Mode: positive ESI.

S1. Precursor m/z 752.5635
89.0601 6
101.0626 5
103.0766 6 C5H11O2+
133.0872 18
147.1034 13
177.1139 11
184.0749 100
191.1298 10
235.1556 6
269.2271 6 C20H29+
307.3039 5
361.2780 23
362.2832 5
392.2951 5
Result: The ion is C43H79NO7P+. Class: Glycerophospholipids. This scan alone may not settle the call. Confidence 0.91. Eluted at 8.6 min.

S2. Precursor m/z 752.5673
89.0613 7
101.0604 5 C5H9O2+
103.0768 6 C5H11O2+
133.0872 18
147.1016 9 C7H15O3+
159.1424 5
177.1136 8
184.0751 100
191.1285 6 C9H19O4+
203.1775 7 C15H23+
205.1458 5
294.3138 5 C20H40N+
307.3015 5 C21H39O+
361.2745 34 C23H37O3+
362.2778 11
392.2938 7
Result: Best ion formula, uncertain: C43H79NO7P+. Eluted at 8.8 min.

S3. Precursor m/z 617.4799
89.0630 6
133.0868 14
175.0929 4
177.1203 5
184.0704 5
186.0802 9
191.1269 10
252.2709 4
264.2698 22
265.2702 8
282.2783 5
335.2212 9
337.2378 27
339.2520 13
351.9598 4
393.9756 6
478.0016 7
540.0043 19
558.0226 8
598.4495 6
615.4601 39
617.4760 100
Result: Best ion formula, uncertain: C36H66NaO6+. This scan alone may not settle the call. Eluted at 8.8 min.

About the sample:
Organism: Homo sapiens
Acquired on: maXis
Study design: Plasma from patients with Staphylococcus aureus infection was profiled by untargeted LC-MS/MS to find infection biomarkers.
Material: plasma
Dataset: S aureus infection biomarkers
Repository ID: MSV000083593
